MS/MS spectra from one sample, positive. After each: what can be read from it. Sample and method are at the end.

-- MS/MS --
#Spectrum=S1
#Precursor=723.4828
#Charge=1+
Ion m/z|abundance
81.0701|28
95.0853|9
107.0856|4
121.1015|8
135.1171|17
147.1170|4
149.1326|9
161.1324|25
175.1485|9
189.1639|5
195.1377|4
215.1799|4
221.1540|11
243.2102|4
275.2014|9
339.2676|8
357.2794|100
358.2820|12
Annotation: Ranked ion formulas (unconfirmed): C44H67O8+ 0.62. If right, neutral C44H66O8, [M+H]+. If C44H67O8+: assigned ions: 357.2794 C24H37O2+, 339.2676 C24H35O+, 275.2014 C18H27O2+, 221.1540 C14H21O2+, 215.1799 C16H23+, 189.1639 C14H21+, 175.1485 C13H19+, 161.1324 C12H17+, 149.1326 C11H17+, 147.1170 C11H15+, 135.1171 C10H15+, 121.1015 C9H13+, 107.0856 C8H11+, 95.0853 C7H11+, 81.0701 C6H9+. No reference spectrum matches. RT 311 s.

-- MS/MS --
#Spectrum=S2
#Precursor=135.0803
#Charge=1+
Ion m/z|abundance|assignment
71.0293|4|
79.0544|12|C6H7+ loss of C3H4O
80.0345|2|
91.0007|4|
91.0541|12|C7H7+ loss of C2H4O
93.0697|1|
100.0058|2|
105.0698|7|C8H9+ loss of CH2O
107.0855|34|C8H11+ loss of CO
108.0893|1|
109.0650|6|C7H9O+ loss of C2H2
109.0757|1|
119.0604|1|
135.0804|100|C9H11O+ (precursor)
Annotation: C9H11O+; most likely C9H10O as [M+H]+. No structure assigned. Likely class: Benzene and substituted derivatives. RT 328 s.
Possible structures for C9H10O [M+H]+ (probability): 3,4-Dimethylbenzaldehyde, Cc1ccc(C=O)cc1C: 0.15 | 2,4-Dimethylbenzaldehyde, Cc1ccc(C=O)c(C)c1: 0.07 | 3,5-Dimethylbenzaldehyde, Cc1cc(C)cc(C=O)c1: 0.04 | something else: 0.74

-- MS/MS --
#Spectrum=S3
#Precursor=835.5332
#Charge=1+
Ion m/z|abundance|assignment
73.9705|3|
135.0615|3|
137.9509|4|
159.1168|4|
240.8996|4|
355.2646|44|C24H35O2+
356.2684|14|
373.2733|21|
374.2792|7|
429.2615|100|
430.2663|5|
466.4276|4|
588.0290|4|
Annotation: Ion formula probably C48H76NaO10+. Likely class: Steroids and steroid derivatives. RT 295 s.

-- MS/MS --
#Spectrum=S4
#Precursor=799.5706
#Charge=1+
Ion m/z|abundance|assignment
81.0699|6|C6H9+
107.0855|6|C8H11+
133.1011|8|C10H13+
135.1164|6|C10H15+
145.1009|7|C11H13+
147.1169|8|C11H15+
159.1169|17|C12H15+
161.1327|11|C12H17+
173.1324|7|C13H17+
207.1377|6|C13H19O2+
213.1637|6|C16H21+
241.1944|6|C18H25+
319.2411|7|C24H31+
337.2528|22|C24H33O+
355.2634|100|C24H35O2+
356.2682|11|
373.2743|37|C24H37O3+
391.2847|23|C24H39O4+
Annotation: Ion formula probably C48H79O9+. Another ion of the same compound would help confirm this. RT 284 s.

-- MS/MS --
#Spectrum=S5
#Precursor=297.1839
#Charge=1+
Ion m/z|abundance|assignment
95.0492|4|
111.0439|8|C6H7O2+ loss of C14H18
113.0596|6|C6H9O2+ loss of C14H16
143.0857|5|C11H11+ loss of C9H14O2
147.1168|6|C11H15+ loss of C9H10O2
159.1167|4|
167.0855|9|C13H11+ loss of C7H14O2
173.1324|17|C13H17+ loss of C7H8O2
181.1013|6|C14H13+ loss of C6H12O2
187.1479|5|C14H19+ loss of C6H6O2
197.1322|5|C15H17+ loss of C5H8O2
209.1325|100|C16H17+ loss of C4H8O2
210.1358|8|
237.1276|8|C17H17O+ loss of C3H8O
251.1793|79|C19H23+ loss of CH2O2
252.1827|7|
279.1740|4|C20H23O+ loss of H2O
297.1841|56|C20H25O2+ (precursor)
Annotation: [M+H]+ of C20H24O2; a weak lead is CC(C)c1ccc2c(c1)CCC1C3=C(CCC21C)C(=O)OC3 or something close to it. RT 245 s.
Possible structures for C20H24O2 [M+H]+ (probability): CC(C)c1ccc2c(c1)CCC1C3=C(CCC21C)C(=O)OC3: 0.26 | something else: 0.74

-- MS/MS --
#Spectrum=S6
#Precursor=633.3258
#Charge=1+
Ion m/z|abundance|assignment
70.0654|35|C4H8N+
72.0810|8|C4H10N+
84.0807|8|C5H10N+
86.0965|38|C5H12N+
136.0762|7|C8H10NO+
140.0685|54|C5H11NNaO2+
148.0733|30|C7H11NNaO+
157.1324|6|
202.0836|52|C10H13NNaO2+
217.0706|24|
218.0777|13|
279.1327|11|
315.1655|54|
325.1525|10|C17H22N2NaO3+
327.1673|9|
383.1572|8|
508.2413|100|C26H35N3NaO6+ loss of C7H11NO
633.3248|74|C33H46N4NaO7+ (precursor)
Annotation: C33H46N4NaO7+; most likely C33H46N4O7 as [M+Na]+. No structure assigned. Likely class: Tetrapyrroles and derivatives. Another ion of the same compound would help confirm this. RT 222 s.

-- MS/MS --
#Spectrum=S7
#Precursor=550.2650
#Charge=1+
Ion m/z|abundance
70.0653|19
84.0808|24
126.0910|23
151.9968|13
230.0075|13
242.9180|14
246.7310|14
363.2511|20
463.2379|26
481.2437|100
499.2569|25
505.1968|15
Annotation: Fragments with one fitting formula: 84.0808 C5H10N+, 70.0653 C4H8N+. Often a marker: 84.0808 (lysine or pipecolate immonium), 70.0653 (proline immonium); isomers are possible. No confident formula. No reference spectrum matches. RT 238 s.

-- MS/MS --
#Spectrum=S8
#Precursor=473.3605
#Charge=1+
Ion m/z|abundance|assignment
81.0699|4|C6H9+
82.0288|2|
86.0908|3|
95.0857|5|C7H11+
107.0857|5|C8H11+
109.1014|5|C8H13+
119.0859|4|C9H11+
121.1008|3|C9H13+
149.0957|4|C10H13O+
149.1319|3|C11H17+
216.0517|3|
300.2589|3|
455.3510|12|C30H47O3+ loss of H2O
473.3621|100|C30H49O4+ (precursor)
Annotation: Ion formula probably C30H49O4+. RT 363 s.
Possible structures for C30H48O4 [M+H]+ (probability): Salaspermic acid, CC1C2(O)CCC3C4(C)CCC5(C)C6CC(C)(C(=O)O)CCC6(C)CCC5(C)C4CCC13CO2: 0.26 | CC1(C)CC(O)C2(C)CCC3(C)C(=CC(=O)C4C5(C)CCC(O)C(C)(CO)C5CCC43C)C2C1: 0.09 | something else: 0.65

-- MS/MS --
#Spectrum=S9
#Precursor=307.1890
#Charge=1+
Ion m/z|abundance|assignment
56.9652|8|
60.0448|26|
67.0545|9|C5H7+
81.0702|11|C6H9+
95.0855|12|C7H11+
109.1010|8|C8H13+ loss of C10H14O4
116.0018|11|
118.9679|8|
121.1011|8|C9H13+ loss of C9H14O4
134.0125|27|
139.9883|13|
141.9832|9|
151.0754|100|C9H11O2+ loss of C9H16O2
263.1497|10|
266.1522|9|
273.1840|11|
274.1523|14|
307.1882|15|C18H27O4+ (precursor)
Annotation: Ion formula probably C18H27O4+. RT 313 s.
Possible structures for C18H26O4 [M+H]+ (probability): 5'-Carboxy-gamma-chromanol, Cc1c(O)cc2c(c1C)OC(C)(CCCC(C)C(=O)O)CC2: 0.15 | something else: 0.85

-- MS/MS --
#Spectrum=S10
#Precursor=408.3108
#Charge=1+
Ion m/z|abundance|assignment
95.0855|44|C7H11+
105.0698|30|C8H9+
119.0855|36|C9H11+
121.1009|28|C9H13+
133.1013|29|C10H13+
145.1012|35|C11H13+
147.1170|29|C11H15+
157.1016|31|C12H13+
159.1167|57|C12H15+
173.1324|30|C13H17+
211.1476|30|C16H19+ loss of C8H23NO4
335.2356|35|
337.2507|29|
353.2471|100|
354.2499|56|
355.2631|64|C24H35O2+ loss of 2 H2O + NH3
371.2556|60|
372.2611|46|
Annotation: The ion is C24H42NO4+. Likely class: Steroids and steroid derivatives. RT 247 s.
Possible structures for C24H38O4 [M+NH4]+ (probability): Apocholic acid, CC(CCC(=O)O)C1CCC2=C3CCC4CC(O)CCC4(C)C3CC(O)C21C: 0.27 | 7alpha-hydroxy-3-oxo-5beta-cholan-24-oate, CC(CCC(=O)O)C1CCC2C3C(O)CC4CC(=O)CCC4(C)C3CCC12C: 0.16 | something else: 0.57

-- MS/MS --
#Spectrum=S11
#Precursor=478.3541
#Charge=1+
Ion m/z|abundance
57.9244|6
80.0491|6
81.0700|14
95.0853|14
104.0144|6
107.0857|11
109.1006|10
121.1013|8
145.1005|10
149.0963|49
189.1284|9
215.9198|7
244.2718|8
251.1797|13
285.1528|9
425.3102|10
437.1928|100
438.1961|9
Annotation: Ion formula probably C28H48NO5+. A better scan would help confirm this. RT 330 s.

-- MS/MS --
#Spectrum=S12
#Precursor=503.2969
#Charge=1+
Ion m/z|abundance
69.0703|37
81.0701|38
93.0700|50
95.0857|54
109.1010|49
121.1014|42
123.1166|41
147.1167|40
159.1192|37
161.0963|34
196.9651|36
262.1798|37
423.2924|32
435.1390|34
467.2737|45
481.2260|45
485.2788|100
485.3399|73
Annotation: Ion formula probably C27H44NaO7+. Another ion of the same compound would help confirm this. RT 288 s.

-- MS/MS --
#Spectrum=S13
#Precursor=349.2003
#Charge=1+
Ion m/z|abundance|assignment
85.0647|48|C5H9O+
95.0856|33|C7H11+
107.0856|46|C8H11+
119.0853|31|C9H11+
121.0648|100|C8H9O+
147.1169|41|C11H15+
159.1170|37|C12H15+ loss of C8H14O5
171.1167|37|C13H15+ loss of C7H14O5
173.1326|36|C13H17+ loss of C7H12O5
253.1952|37|C19H25+ loss of CH4O5
257.1897|78|C18H25O+ loss of C2H4O4
285.1845|40|C19H25O2+ loss of CH2O2 + H2O
295.2046|45|
303.1953|41|C19H27O3+ loss of CH2O2
313.2149|71|
331.1896|56|C20H27O4+ loss of H2O
331.2265|59|
349.2000|73|C20H29O5+ (precursor)
Annotation: Ion formula probably C20H29O5+. RT 253 s.

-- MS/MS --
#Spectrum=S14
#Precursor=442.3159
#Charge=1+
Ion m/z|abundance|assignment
81.0701|22|C6H9+
95.0856|33|C7H11+
105.0699|11|C8H9+
107.0853|24|C8H11+
109.1011|41|C8H13+
119.0852|11|C9H11+
121.1012|22|C9H13+
133.1010|22|C10H13+
135.1164|12|C10H15+
157.1011|12|C12H13+
159.1169|22|C12H15+
173.1326|12|C13H17+
185.1324|10|C14H17+
353.2469|58|C24H33O2+ loss of H11NO4
371.2580|100|C24H35O3+ loss of H9NO3
389.2686|32|C24H37O4+ loss of 2 H2O + NH3
407.2947|11|
425.3062|51|
Annotation: Ion formula probably C24H44NO6+. RT 261 s.
Possible structures for C24H40O6 [M+NH4]+ (probability): CC(CC(O)C(=O)O)C1CC(O)C2C3C(O)CC4CC(O)CCC4(C)C3CCC12C: 0.14 | CC(CCC(=O)O)C1CCC2C3C(O)CC4(O)CC(O)CCC4(C)C3CC(O)C12C: 0.11 | CC(CCC(=O)O)C1CCC2C3C(O)CC4CC(O)CCC4(CO)C3CC(O)C12C: 0.04 | something else: 0.71

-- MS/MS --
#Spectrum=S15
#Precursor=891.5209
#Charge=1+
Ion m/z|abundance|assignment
439.2442|15|
457.2558|100|C25H38NaO6+
458.2615|12|
Annotation: Ion formula probably C50H76NaO12+. RT 254 s.

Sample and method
Species: Rattus norvegicus
Mass spectrometer: maXis
Study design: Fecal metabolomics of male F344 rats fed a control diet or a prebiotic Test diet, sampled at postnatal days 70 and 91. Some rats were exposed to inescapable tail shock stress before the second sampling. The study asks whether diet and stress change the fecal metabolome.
Material: feces
Method: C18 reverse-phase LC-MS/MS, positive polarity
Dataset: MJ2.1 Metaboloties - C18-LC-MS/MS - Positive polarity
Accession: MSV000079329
